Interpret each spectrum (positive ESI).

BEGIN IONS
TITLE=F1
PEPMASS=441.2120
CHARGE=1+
101.059 11 C5H9O2+
102.091 13 C5H12NO+
111.044 11 C6H7O2+
128.954 12
164.026 43
206.073 21 C15H10O+•
208.052 16 C14H8O2+•
218.074 8
230.073 10 C17H10O+•
247.099 72
302.194 17
358.141 100 C18H20N3O5+ loss of C5H9N
424.189 20
441.214 85 C23H29N4O5+ (precursor)
END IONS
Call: Best ion formula, uncertain: C23H29N4O5+. This scan alone may not settle the call. (p = 0.74). Elutes at 289 s.

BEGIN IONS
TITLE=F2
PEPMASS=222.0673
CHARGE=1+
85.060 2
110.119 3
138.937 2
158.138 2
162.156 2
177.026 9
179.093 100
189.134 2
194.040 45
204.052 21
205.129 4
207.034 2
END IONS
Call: The ion is C12H13ClNO+. This scan alone may not settle the call. Some main peaks are unassigned, so the spectrum may be mixed. Elutes at 240 s.

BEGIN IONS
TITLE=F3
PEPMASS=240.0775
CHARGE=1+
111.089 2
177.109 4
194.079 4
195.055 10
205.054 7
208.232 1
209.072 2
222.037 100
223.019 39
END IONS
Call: The ion is C12H15ClNO2+. This scan alone may not settle the call. Some main peaks are unassigned, so the spectrum may be mixed. Elutes at 294 s.

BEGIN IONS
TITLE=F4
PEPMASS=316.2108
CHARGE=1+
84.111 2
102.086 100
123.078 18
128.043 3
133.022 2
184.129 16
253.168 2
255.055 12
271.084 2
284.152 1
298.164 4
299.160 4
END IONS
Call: Best ion formula, uncertain: C16H30NO5+. This scan alone may not settle the call. Some main peaks are unassigned, so the spectrum may be mixed. Elutes at 270 s.

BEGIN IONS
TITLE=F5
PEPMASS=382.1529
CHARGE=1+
103.075 3
182.049 11 C6H8N5S+
187.096 2
194.049 5
225.120 2
226.124 2
250.112 100 C11H16N5S+ (piece *n1cnc2c(NCC=C(C)C)nc(SC)nc21)
335.238 3
382.154 44 C16H24N5O4S+ (precursor)
END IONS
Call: [M+H]+ of C16H23N5O4S, probably CSc1nc(NCC=C(C)C)c2ncn(C3OC(CO)C(O)C3O)c2n1. Class: Purine nucleosides. (p = 0.72). Elutes at 360 s.
Structure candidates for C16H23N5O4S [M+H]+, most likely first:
CSc1nc(NCC=C(C)C)c2ncn(C3OC(CO)C(O)C3O)c2n1 (0.72)
other (0.28)

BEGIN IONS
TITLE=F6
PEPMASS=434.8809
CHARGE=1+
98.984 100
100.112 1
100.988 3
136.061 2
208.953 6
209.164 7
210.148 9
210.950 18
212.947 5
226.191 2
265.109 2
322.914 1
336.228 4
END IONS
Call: Likely inorganic or metal-containing ion. (p = 0.80). Elutes at 226 s.

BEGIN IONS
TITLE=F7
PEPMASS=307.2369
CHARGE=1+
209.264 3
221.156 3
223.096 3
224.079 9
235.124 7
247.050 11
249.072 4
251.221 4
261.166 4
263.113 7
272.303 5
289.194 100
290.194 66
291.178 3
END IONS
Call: The ion is C18H31N2O2+. This scan alone may not settle the call. Some main peaks are unassigned, so the spectrum may be mixed. Elutes at 353 s.

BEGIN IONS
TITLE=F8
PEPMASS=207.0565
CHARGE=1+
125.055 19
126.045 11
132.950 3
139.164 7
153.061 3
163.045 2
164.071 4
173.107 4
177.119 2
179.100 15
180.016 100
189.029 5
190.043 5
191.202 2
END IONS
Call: The ion is C12H12ClO+. This scan alone may not settle the call. Some main peaks are unassigned, so the spectrum may be mixed. Elutes at 335 s.

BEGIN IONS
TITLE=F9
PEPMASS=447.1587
111.870 20
128.953 44
149.023 84
155.107 47 C9H15O2+
163.922 20
172.133 76 C9H18NO2+
233.084 100 C13H14ClN2+
252.019 21
263.128 40
271.813 22
359.144 97 C24H22ClN+•
413.303 47
429.189 43
430.328 63
END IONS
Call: [2M+H]+ of C12H14ClNO, probably Norketamine, NC1(c2ccccc2Cl)CCCCC1=O. This ion alone may not settle the call. (p = 0.77). Elutes at 342 s.

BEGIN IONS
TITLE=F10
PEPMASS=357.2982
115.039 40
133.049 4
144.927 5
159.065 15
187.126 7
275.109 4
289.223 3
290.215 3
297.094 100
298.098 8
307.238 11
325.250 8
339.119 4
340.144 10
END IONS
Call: Best ion formula, uncertain: C21H41O4+. This scan alone may not settle the call. Elutes at 288 s.

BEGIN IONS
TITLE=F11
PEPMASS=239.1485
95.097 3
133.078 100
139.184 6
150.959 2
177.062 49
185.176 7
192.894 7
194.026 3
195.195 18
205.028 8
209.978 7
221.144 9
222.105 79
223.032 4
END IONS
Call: Best ion formula, uncertain: C10H23O6+. This scan alone may not settle the call. Some main peaks are unassigned, so the spectrum may be mixed. Elutes at 232 s.

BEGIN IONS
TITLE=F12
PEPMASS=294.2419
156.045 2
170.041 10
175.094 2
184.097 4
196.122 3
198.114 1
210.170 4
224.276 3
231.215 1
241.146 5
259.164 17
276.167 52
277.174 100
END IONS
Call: Best ion formula, uncertain: C18H32NO2+. Some main peaks are unassigned, so the spectrum may be mixed. Elutes at 376 s.

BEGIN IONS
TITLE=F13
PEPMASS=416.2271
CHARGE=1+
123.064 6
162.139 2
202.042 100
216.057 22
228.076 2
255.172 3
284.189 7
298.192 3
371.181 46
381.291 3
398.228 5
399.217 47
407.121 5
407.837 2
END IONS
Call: Best ion formula, uncertain: C20H34NO8+. This scan alone may not settle the call. Elutes at 234 s.

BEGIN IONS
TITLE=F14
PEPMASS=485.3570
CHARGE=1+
102.091 23 C5H12NO+
123.117 1 C9H15+
128.107 1 C7H14NO+
128.953 1
184.169 6 C11H22NO+ (piece *C1CC(C)(C)N(CCO)C(C)(C)C1)
302.196 11 C15H28NO5+ (piece *OC(=O)CCC(=O)OC1CC(C)(C)N(CCO)C(C)(C)C1)
385.269 1 C20H37N2O5+ loss of C6H12O
424.305 1
485.357 100 C26H49N2O6+ (precursor)
END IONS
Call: [M+H]+ of C26H48N2O6, probably CC1(C)CC(OC(=O)CCC(=O)OC2CC(C)(C)N(CCO)C(C)(C)C2)CC(C)(C)N1CCO. Class: Piperidines. (p = 0.71). Elutes at 313 s.
Structure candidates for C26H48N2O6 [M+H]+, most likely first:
CC1(C)CC(OC(=O)CCC(=O)OC2CC(C)(C)N(CCO)C(C)(C)C2)CC(C)(C)N1CCO (0.71)
CCON1C(C)(C)CC(OC(=O)CCC(=O)OC2CC(C)(C)N(OCC)C(C)(C)C2)CC1(C)C (0.04)
other (0.25)

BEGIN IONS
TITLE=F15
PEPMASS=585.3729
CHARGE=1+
102.091 24 C5H12NO+
123.117 4 C9H15+
128.107 1 C7H14NO+
166.159 1
184.169 9 C11H22NO+
202.107 18 C9H16NO4+
284.185 16 C15H26NO4+
302.196 6 C15H28NO5+
385.269 11 C20H37N2O5+
402.212 5 C19H32NO8+ loss of C11H21NO
467.346 4 C26H47N2O5+ loss of C4H6O4
485.285 3 C24H41N2O8+ loss of C6H12O
485.358 4 C26H49N2O6+ loss of C4H4O3
585.373 100 C30H53N2O9+ (precursor)
END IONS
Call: Ion C30H53N2O9+, likely [M+H]+ of C30H52N2O9; structure open. (p = 0.71). Elutes at 246 s.

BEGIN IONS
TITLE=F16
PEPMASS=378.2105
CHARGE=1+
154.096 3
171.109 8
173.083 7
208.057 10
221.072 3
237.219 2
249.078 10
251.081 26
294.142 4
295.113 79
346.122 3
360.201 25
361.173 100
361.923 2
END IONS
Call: Best ion formula, uncertain: C21H31ClN3O+. The selected precursor is its M+2 isotope peak. Elutes at 344 s.

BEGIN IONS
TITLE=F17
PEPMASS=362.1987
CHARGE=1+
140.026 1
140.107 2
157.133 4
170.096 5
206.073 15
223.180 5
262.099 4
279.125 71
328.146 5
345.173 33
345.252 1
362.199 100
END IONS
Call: Formula candidates: C20H29ClN3O+, score 0.29. Mass differences fit NH3 to 345.173. Small ions: 170.096 C12H12N+, 157.133 C8H17N2O+. Elutes at 320 s.

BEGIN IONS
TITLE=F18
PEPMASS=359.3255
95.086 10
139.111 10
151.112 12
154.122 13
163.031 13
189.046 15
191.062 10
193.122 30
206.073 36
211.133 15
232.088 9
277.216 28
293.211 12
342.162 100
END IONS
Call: Small ions: 151.112 C10H15O+, 95.086 C7H11+. Elutes at 383 s.

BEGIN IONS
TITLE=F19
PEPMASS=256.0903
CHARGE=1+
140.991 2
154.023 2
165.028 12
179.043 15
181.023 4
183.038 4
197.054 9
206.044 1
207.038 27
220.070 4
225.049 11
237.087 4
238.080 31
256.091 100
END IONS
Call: Mass differences fit H2O to 238.080, CH5N to 225.049, 2 H2O to 220.070, C3H9NO2 to 165.028. Elutes at 275 s.

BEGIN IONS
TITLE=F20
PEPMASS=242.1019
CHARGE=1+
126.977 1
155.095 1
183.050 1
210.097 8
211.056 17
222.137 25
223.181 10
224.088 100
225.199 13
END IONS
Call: Best ion formula, uncertain: C11H16NO5+. This scan alone may not settle the call. Elutes at 390 s.

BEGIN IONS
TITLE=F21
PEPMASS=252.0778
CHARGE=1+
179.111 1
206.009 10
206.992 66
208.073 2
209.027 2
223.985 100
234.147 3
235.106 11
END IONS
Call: The ion is C13H15ClNO2+. This scan alone may not settle the call. Some main peaks are unassigned, so the spectrum may be mixed. Elutes at 342 s.

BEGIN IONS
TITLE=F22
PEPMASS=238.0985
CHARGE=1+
126.100 1
152.128 2
152.969 1
180.137 1
207.078 5
207.970 28
220.039 19
221.074 100 C13H14ClO+ loss of NH3
END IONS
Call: The ion is C13H17ClNO+. Class: Benzene and substituted derivatives. This scan alone may not settle the call. (p = 0.95). Elutes at 374 s.

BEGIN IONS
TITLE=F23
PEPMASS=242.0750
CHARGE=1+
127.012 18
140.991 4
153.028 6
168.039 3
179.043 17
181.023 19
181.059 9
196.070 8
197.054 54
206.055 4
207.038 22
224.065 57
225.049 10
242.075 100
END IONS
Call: Formula candidates: C7H13N3NaO5+, score 0.09. Mass differences fit NH3 to 225.049, H2O to 224.065, H2O + NH3 to 207.038, CH3NO to 197.054. Elutes at 235 s.

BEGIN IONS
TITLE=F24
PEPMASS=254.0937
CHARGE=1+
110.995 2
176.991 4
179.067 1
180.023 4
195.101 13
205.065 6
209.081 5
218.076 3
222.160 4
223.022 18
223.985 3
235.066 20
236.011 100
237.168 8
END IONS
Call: The ion is C13H17ClNO2+. This scan alone may not settle the call. Some main peaks are unassigned, so the spectrum may be mixed. Elutes at 244 s.

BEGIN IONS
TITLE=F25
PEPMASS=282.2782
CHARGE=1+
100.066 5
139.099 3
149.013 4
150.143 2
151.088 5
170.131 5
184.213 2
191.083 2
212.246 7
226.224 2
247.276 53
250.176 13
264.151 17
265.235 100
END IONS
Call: Best ion formula, uncertain: C18H36NO+. Some main peaks are unassigned, so the spectrum may be mixed. Elutes at 346 s.

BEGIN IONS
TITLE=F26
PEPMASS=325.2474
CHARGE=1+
147.117 12 C11H15+ loss of C7H18N2O3
175.111 16 C12H15O+ loss of C6H18N2O2
227.179 12 C17H23+ loss of CH10N2O3
237.164 17
245.189 13 C17H25O+ loss of CH8N2O2
255.174 50
262.216 22 C17H28NO+ loss of CH5NO2
272.200 41 C18H26NO+ loss of 2 H2O + NH3
273.184 100
290.211 65 C18H28NO2+ loss of H2O + NH3
291.195 32
307.237 11 C18H31N2O2+ loss of H2O
308.221 15 C18H30NO3+ loss of NH3
325.246 28 C18H33N2O3+ (precursor)
END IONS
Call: Best ion formula, uncertain: C18H33N2O3+. The call may need more than this one scan. (p = 0.68). Elutes at 273 s.

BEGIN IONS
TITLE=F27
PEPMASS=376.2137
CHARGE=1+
140.026 2
154.122 2
170.096 5 C12H12N+
171.149 4 C9H19N2O+
206.073 16 C12H13ClN+ loss of C9H18N2O
237.196 5 C14H25N2O+ loss of C7H6ClN
249.115 5 C14H18ClN2+ loss of C7H13NO
276.115 2
293.141 71 C16H22ClN2O+ loss of C5H9N
342.161 6
359.188 33 C21H28ClN2O+ loss of NH3
376.215 100 C21H31ClN3O+ (precursor)
END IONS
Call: Ion C21H31ClN3O+, likely [M+H]+ of C21H30ClN3O; structure open. (p = 0.78). Elutes at 348 s.

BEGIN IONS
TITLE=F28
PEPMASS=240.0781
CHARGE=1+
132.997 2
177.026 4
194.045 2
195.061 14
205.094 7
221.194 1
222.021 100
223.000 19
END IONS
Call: The ion is C12H15ClNO2+. This scan alone may not settle the call. Some main peaks are unassigned, so the spectrum may be mixed. Elutes at 229 s.

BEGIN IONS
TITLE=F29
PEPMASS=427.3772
101.060 54 C5H9O2+
111.044 100 C6H7O2+
111.947 3
119.128 2
129.054 54 C6H9O3+
147.064 4
159.028 29
177.199 3
218.228 2
268.200 3
269.210 4
291.070 7
END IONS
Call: Ion C26H51O4+, likely [M+H]+ of C26H50O4; structure open. (p = 0.98). Elutes at 225 s.
Structure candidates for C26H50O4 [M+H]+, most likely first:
bis(8-methylnonyl) hexanedioate, CC(C)CCCCCCCOC(=O)CCCCC(=O)OCCCCCCCC(C)C (0.21)
didecyl hexanedioate, CCCCCCCCCCOC(=O)CCCCC(=O)OCCCCCCCCCC (0.08)
bis(5-methyl-2-propan-2-ylhexyl) hexanedioate, CC(C)CCC(COC(=O)CCCCC(=O)OCC(CCC(C)C)C(C)C)C(C)C (0.03)
other (0.68)

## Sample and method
Organism: Mus musculus
Acquired on: LTQ Orbitrap Velos
Extract: MPLEx chloroform/methanol, lipid phase
Method: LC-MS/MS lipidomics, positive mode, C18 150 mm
Time: 2 days
Strain: C57BL/6J
Treatment: West Nile virus E218A mutant
Material: brain cortex
Study: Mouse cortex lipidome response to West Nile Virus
Tags: omics, lipidomics, WNV
Accession: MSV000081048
